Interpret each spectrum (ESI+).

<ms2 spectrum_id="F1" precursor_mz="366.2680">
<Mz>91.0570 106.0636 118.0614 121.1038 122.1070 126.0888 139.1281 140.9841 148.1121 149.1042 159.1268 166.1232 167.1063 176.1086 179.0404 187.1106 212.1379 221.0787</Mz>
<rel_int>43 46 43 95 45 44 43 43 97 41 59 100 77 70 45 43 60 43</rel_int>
<assignment>"" "C7H8N+" "" "" "" "" "" "" "C10H14N+" "" "" "C10H16NO+" "C10H15O2+" "C11H14NO+" "" "C13H15O+" "" ""</assignment>
</ms2>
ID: Best ion formula, uncertain: C21H36NO4+. A better scan would help confirm this. Estimated probability 0.89. Retention 399 s.

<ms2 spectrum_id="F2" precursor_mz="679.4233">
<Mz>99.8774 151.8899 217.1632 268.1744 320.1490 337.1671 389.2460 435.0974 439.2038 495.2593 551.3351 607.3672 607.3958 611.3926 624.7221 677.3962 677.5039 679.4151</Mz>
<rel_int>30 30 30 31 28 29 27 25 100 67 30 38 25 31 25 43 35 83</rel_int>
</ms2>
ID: Best ion formula, uncertain: C39H60NaO8+. This ion alone may not settle the call. Retention 419 s.

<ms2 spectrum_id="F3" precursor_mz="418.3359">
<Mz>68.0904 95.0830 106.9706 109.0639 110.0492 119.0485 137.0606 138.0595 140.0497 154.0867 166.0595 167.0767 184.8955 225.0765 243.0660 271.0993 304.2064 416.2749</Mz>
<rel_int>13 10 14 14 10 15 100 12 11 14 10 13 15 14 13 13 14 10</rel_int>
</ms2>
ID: Likely the lipid FA 18:1 amide of dopamine (C26H43NO3, [M+H]+). Retention 416 s.

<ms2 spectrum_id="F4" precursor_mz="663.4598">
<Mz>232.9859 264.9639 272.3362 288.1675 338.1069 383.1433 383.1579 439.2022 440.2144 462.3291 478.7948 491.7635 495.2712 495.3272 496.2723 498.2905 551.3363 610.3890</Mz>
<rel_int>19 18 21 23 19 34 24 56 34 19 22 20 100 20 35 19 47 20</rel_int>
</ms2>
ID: Best ion formula, uncertain: C42H64O4P+. Much of the strong signal is not assigned to this ion. Retention 410 s.

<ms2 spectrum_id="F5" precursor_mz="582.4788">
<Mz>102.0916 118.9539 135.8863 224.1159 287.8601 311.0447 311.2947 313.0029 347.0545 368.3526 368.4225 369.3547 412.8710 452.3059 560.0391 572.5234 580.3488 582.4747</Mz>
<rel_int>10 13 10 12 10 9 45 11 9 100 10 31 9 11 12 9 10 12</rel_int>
<assignment>"C5H12NO+" "" "" "" "" "" "C20H39O2+" "" "" "C23H46NO2+" "C25H54N+" "" "" "" "" "" "" "C34H64NO6+ (precursor)"</assignment>
</ms2>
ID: Best ion formula, uncertain: C34H64NO6+. A better scan would help confirm this. Estimated probability 0.81. Retention 408 s.

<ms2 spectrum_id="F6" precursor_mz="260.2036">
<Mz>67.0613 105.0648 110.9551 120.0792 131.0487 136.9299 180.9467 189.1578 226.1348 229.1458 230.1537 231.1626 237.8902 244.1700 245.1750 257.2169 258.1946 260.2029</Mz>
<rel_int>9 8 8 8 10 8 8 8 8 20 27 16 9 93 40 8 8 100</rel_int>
<assignment>"" "" "" "C8H10N+" "C9H7O+" "" "" "" "" "" "C15H20NO+ (C2H6 lost)" "" "" "C16H22NO+ (CH4 lost)" "" "" "" "C17H26NO+ (precursor)"</assignment>
</ms2>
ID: Best ion formula, uncertain: C17H26NO+. A better scan would help confirm this. Estimated probability 0.76. Retention 405 s.

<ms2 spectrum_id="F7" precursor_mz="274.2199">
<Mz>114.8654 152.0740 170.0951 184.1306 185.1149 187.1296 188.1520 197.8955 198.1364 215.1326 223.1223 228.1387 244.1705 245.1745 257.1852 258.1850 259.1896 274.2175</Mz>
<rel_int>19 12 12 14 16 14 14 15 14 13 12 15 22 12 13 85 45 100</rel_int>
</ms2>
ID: Best ion formula, uncertain: C18H28NO+. A better scan would help confirm this. Retention 422 s.

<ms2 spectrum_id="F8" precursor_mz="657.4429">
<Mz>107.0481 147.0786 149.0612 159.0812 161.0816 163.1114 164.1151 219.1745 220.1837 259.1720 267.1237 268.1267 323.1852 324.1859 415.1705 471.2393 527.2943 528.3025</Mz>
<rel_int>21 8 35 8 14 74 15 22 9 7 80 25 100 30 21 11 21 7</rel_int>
<assignment>"C7H7O+" "C10H11O+" "" "C11H11O+" "C7H13O4+" "C11H15O+" "" "C15H23O+" "" "" "C14H19O5+" "" "C18H27O5+" "" "C23H27O7+" "C27H35O7+" "C31H43O7+" ""</assignment>
</ms2>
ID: Tentatively CC(C)(C)c1cc(CCC(=O)OCC(CO)(CO)COC(=O)CCc2cc(C(C)(C)C)c(O)c(C(C)(C)C)c2)cc(C(C)(C)C)c1O (C39H60O8, [M+H]+). Estimated probability 0.62. Retention 418 s.
Chance of each structure for C39H60O8 [M+H]+: CC(C)(C)c1cc(CCC(=O)OCC(CO)(CO)COC(=O)CCc2cc(C(C)(C)C)c(O)c(C(C)(C)C)c2)cc(C(C)(C)C)c1O, p=62%; CC(C)(C)c1cc(CCC(=O)OCC(C)(COC(=O)CCc2cc(C(C)(C)C)c(O)c(C(C)(C)C)c2)C(O)O)cc(C(C)(C)C)c1O, p=7%; other, p=31%

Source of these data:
Mass spectrometer: maXis
Study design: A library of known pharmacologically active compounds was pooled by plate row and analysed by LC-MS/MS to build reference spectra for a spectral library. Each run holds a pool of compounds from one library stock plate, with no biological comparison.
Dose: 10 µM
Run type: standard
Extract: methanol
Data set: NIH Pharmacologically Active Library
Repository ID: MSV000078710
